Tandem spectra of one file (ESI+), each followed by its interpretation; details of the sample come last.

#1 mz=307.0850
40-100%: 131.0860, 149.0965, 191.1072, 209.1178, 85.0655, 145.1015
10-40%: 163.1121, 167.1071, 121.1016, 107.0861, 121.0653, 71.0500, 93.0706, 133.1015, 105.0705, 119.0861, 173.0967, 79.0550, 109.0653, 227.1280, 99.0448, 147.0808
Tentative composition C12H19O7S+. Confidence 0.55. tR 770 s.
Assigned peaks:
  71.0500 C4H7O+
  79.0550 C6H7+
  85.0655 C5H9O+
  93.0706 C7H9+
  99.0448 C5H7O2+
  105.0705 C8H9+
  107.0861 C8H11+
  109.0653 C7H9O+
  119.0861 C9H11+
  121.0653 C8H9O+
  121.1016 C9H13+
  131.0860 C10H11+
  133.1015 C10H13+
  145.1015 C11H13+
  147.0808 C10H11O+
  149.0965 C10H13O+
  163.1121 C11H15O+
  167.1071 C10H15O2+
  209.1178 C12H17O3+
  227.1280 C12H19O4+
Possible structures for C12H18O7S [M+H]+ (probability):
  Sulfo jasmonate, O=C(O)CC1CCC(=O)C1CC=CCCOS(=O)(=O)O: 0.24
  CC(C=CCC1C(=O)CCC1CC(=O)O)OS(=O)(=O)O: 0.06
  none of these: 0.70

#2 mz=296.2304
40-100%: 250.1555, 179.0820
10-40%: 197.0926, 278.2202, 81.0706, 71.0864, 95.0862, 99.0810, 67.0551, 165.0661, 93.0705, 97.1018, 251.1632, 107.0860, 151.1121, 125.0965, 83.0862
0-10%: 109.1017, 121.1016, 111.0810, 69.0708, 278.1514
Ion formula C18H31O3+; adduct and structure open. The selected precursor is its M+1 isotope peak. tR 770 s.

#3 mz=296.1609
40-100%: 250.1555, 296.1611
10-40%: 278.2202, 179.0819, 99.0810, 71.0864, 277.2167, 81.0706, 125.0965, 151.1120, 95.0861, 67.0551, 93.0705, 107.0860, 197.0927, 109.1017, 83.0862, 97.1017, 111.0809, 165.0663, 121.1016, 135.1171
Ion C14H22N3O4+, likely [M+H]+ of C14H21N3O4; structure open. Likely class: Carboxylic acids and derivatives. Confidence 0.86. tR 771 s.
Assigned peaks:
  67.0551 C5H7+
  71.0864 C5H11+
  81.0706 C6H9+
  83.0862 C6H11+
  93.0705 C7H9+
  95.0861 C7H11+
  97.1017 C7H13+
  99.0810 C6H11O+
  107.0860 C8H11+
  109.1017 C8H13+
  111.0809 C7H11O+
  121.1016 C9H13+
  125.0965 C8H13O+
  135.1171 C10H15+
  151.1120 C10H15O+
  165.0663 C8H9N2O2+
  179.0819 C9H11N2O2+
  197.0927 C9H13N2O3+
  250.1555 C13H20N3O2+
  296.1611 C14H22N3O4+ (precursor)

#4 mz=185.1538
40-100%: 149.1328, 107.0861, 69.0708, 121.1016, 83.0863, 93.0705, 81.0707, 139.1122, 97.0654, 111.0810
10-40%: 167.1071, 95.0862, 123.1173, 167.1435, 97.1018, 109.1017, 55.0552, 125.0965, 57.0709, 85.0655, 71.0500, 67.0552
Tentatively delta-Undecalactone, CCCCCCC1CCCC(=O)O1 or a related isomer (C11H20O2, [M+H]+). Confidence 0.60. tR 773 s.
Assigned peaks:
  55.0552 C4H7+
  57.0709 C4H9+
  67.0552 C5H7+
  69.0708 C5H9+
  71.0500 C4H7O+
  81.0707 C6H9+
  83.0863 C6H11+
  85.0655 C5H9O+
  93.0705 C7H9+
  95.0862 C7H11+
  97.0654 C6H9O+
  97.1018 C7H13+
  107.0861 C8H11+
  109.1017 C8H13+
  111.0810 C7H11O+
  121.1016 C9H13+
  123.1173 C9H15+
  125.0965 C8H13O+
  139.1122 C9H15O+
  149.1328 C11H17+
  167.1435 C11H19O+
Possible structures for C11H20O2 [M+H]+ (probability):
  delta-Undecalactone, CCCCCCC1CCCC(=O)O1: 0.25
  CCCCCCC1(C)CCC(=O)O1: 0.04
  none of these: 0.71

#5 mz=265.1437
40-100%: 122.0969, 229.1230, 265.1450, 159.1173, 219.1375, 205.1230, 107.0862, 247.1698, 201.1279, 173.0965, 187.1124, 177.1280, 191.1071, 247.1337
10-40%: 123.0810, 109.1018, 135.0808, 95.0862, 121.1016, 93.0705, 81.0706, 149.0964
Ion formula C15H21O4+; adduct and structure open. Confidence 1.00. tR 773 s.
Assigned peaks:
  81.0706 C6H9+
  93.0705 C7H9+
  95.0862 C7H11+
  107.0862 C8H11+
  109.1018 C8H13+
  121.1016 C9H13+
  123.0810 C8H11O+
  135.0808 C9H11O+
  149.0964 C10H13O+
  159.1173 C12H15+
  173.0965 C12H13O+
  177.1280 C12H17O+
  187.1124 C13H15O+
  191.1071 C12H15O2+
  201.1279 C14H17O+
  205.1230 C13H17O2+
  229.1230 C15H17O2+
  247.1337 C15H19O3+
  265.1450 C15H21O4+ (precursor)

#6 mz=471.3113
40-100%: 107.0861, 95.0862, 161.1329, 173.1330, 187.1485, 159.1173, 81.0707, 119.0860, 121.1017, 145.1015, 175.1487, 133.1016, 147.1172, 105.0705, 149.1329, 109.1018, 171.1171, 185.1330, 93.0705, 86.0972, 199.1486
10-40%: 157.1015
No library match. Formula: undetermined. Small ions: 173.1330 C13H17+, 171.1171 C13H15+, 161.1329 C12H17+, 159.1173 C12H15+, 157.1015 C12H13+, 149.1329 C11H17+, 147.1172 C11H15+, 145.1015 C11H13+, 133.1016 C10H13+, 121.1017 C9H13+, 119.0860 C9H11+, 109.1018 C8H13+, 107.0861 C8H11+, 105.0705 C8H9+, 95.0862 C7H11+, 93.0705 C7H9+, 86.0972 C5H12N+, 81.0707 C6H9+. Often a marker: 86.0972 (leucine or isoleucine immonium); isomers are possible. tR 771 s.

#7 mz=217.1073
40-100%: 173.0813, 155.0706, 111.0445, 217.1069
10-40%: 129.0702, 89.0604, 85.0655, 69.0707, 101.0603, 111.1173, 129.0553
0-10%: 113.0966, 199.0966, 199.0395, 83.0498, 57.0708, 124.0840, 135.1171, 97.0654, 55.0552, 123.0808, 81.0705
Ion C10H17O5+, likely [M+H]+ of C10H16O5; structure open. Confidence 0.71. tR 773 s.
Assigned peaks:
  55.0552 C4H7+
  57.0708 C4H9+
  69.0707 C5H9+
  81.0705 C6H9+
  83.0498 C5H7O+
  85.0655 C5H9O+
  89.0604 C4H9O2+
  97.0654 C6H9O+
  101.0603 C5H9O2+
  111.0445 C6H7O2+
  111.1173 C8H15+
  113.0966 C7H13O+
  123.0808 C8H11O+
  129.0553 C6H9O3+
  155.0706 C8H11O3+
  173.0813 C8H13O4+
  199.0966 C10H15O4+
  217.1069 C10H17O5+ (precursor)
Possible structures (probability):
  Lactone G (AA-DEG), O=C1CCCCC(=O)OCCOCCO1 as [M+H]+: 0.30
  bis(2-hydroxyethyl) hexanedioate, O=C(CCCCC(=O)OCCO)OCCO as [M+H-H2O]+: 0.10
  6-[2-(2-hydroxyethoxy)ethoxy]-6-oxohexanoic acid, O=C(O)CCCCC(=O)OCCOCCO as [M+H-H2O]+: 0.09
  none of these: 0.51

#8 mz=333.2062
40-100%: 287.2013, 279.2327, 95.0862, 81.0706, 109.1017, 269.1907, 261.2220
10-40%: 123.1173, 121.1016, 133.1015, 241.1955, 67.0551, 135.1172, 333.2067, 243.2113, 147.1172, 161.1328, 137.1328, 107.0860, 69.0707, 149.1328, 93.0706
Ion C20H29O4+, likely [M+H]+ of C20H28O4; structure open. Confidence 0.80. tR 774 s.
Assigned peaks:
  67.0551 C5H7+
  69.0707 C5H9+
  81.0706 C6H9+
  93.0706 C7H9+
  95.0862 C7H11+
  107.0860 C8H11+
  109.1017 C8H13+
  121.1016 C9H13+
  123.1173 C9H15+
  133.1015 C10H13+
  135.1172 C10H15+
  137.1328 C10H17+
  147.1172 C11H15+
  149.1328 C11H17+
  161.1328 C12H17+
  241.1955 C18H25+
  243.2113 C18H27+
  261.2220 C18H29O+
  269.1907 C19H25O+
  287.2013 C19H27O2+
  333.2067 C20H29O4+ (precursor)
Possible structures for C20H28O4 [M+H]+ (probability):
  Gibberellin A12, C=C1CC23CC1CCC2C1(C)CCCC(C)(C(=O)O)C1C3C(=O)O: 0.09
  pinusolidic acid, C=C1CCC2C(C)(C(=O)O)CCCC2(C)C1CCC1=CCOC1=O: 0.03
  none of these: 0.88

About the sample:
Organism: Mus musculus
Instrument: Q-Exactive
Study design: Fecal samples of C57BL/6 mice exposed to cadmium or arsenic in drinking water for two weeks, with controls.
Strain: C57BL/6
Medium: drinking water
Material: feces
Time: 2 weeks exposure
Method: nanoLC Q-Exactive positive DDA
Data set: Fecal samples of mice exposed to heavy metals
